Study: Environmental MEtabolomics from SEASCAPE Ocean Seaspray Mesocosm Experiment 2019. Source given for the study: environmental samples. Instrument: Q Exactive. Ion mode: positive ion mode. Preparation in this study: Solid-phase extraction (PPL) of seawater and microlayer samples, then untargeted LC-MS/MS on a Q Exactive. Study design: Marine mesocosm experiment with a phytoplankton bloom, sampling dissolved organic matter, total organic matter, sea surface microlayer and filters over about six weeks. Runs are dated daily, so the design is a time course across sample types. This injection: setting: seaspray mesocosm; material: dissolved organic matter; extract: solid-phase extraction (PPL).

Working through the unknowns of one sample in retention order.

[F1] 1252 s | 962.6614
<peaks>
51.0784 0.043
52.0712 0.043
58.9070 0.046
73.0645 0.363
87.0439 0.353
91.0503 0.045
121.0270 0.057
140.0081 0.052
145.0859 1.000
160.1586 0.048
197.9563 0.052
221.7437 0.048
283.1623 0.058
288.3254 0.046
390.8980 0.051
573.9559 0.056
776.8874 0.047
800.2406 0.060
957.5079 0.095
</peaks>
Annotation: Small ions: 145.0859 C7H13O3+, 87.0439 C4H7O2+, 73.0645 C4H9O+. No confident formula. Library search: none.

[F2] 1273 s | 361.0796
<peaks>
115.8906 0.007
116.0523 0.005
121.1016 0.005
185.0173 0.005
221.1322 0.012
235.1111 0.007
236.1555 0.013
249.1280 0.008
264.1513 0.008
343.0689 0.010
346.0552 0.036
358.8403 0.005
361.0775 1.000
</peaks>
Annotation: Neutral losses: H2O to 343.0689. Tentative formulas, best first: C19H22BrO2+, score 0.11. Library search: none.

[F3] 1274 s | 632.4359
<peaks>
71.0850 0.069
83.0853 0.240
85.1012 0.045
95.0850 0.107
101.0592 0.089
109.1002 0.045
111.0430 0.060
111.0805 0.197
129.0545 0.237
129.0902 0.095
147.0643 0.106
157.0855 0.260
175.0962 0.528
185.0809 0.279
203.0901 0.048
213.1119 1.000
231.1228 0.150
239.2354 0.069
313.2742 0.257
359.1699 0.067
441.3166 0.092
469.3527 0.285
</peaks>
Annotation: Main product ions: 469.3527 C27H49O6+, 213.1119 C11H17O4+, 185.0809 C9H13O4+, 175.0962 C8H15O4+. Ion formula probably C33H62NO10+.

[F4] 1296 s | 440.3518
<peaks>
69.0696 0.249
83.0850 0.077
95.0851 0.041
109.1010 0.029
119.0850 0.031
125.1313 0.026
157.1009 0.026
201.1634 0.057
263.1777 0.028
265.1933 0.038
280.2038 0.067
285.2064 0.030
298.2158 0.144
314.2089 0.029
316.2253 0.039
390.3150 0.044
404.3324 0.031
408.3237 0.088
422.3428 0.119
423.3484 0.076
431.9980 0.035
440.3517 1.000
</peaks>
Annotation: Assigned ions: 298.2158 C20H28NO+, 69.0696 C5H9+. C29H46NO2+; most likely C29H45NO2 as [M+H]+. No structure assigned. Confidence 0.89.

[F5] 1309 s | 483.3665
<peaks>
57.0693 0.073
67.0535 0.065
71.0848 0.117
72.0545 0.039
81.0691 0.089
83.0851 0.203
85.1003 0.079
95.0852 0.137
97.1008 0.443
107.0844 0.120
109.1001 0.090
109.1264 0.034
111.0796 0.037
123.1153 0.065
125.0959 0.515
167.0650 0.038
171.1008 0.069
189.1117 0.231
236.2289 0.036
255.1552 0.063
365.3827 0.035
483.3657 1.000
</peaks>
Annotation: Small ions: 171.1008 C9H15O3+, 125.0959 C8H13O+, 97.1008 C7H13+, 95.0852 C7H11+, 83.0851 C6H11+, 57.0693 C4H9+. Tentative formulas, best first: C28H51O6+, score 0.47. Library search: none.

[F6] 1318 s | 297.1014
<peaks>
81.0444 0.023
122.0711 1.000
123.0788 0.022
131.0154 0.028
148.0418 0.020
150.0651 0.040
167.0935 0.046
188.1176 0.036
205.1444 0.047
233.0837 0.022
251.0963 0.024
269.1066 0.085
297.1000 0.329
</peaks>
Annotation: Ion formula probably C12H17N4O3S+. Confidence 0.78.

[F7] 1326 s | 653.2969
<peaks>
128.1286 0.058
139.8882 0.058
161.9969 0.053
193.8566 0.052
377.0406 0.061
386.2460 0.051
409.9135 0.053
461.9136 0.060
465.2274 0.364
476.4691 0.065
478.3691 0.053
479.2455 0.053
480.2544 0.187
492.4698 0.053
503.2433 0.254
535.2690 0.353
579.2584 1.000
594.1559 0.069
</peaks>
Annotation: C37H41N4O7+; most likely C37H40N4O7 as [M+H]+. No structure assigned. Confidence 0.74.
Possible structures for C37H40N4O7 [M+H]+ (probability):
  CCC1=C(C)C2=NC1=CC1=NC3=C(C4=NC(=CC5=NC(=C2)C(CC)=C5C)C(C)C4CCC(=O)OC)C(OC)(C(=O)OC)OC(=O)C3=C1C (in silico), p=12%
  C=Cc1c2[nH]c(c1C)C=C1N=C(C(=C(O)C(=O)OC)C3=NC(=CC4=NC(=C2)C(C)=C4CC)C(C)=C3C(=O)OC)C(CCC(=O)OC)C1C, p=4%
  something else, p=84%

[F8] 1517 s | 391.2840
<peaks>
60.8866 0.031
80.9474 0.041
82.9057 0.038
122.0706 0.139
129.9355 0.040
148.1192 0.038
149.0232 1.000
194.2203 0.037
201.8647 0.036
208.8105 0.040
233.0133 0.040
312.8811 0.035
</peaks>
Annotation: C24H39O4+; most likely C24H38O4 as [M+H]+. No structure assigned. Likely class: Benzene and substituted derivatives. Confidence 0.76.
Possible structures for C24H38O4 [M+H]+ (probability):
  Dioctyl Phthalate, CCCCCCCCOC(=O)c1ccccc1C(=O)OCCCCCCCC, p=6%
  Diisooctyl phthalate, CC(C)CCCCCOC(=O)c1ccccc1C(=O)OCCCCCC(C)C, p=6%
  something else, p=88%
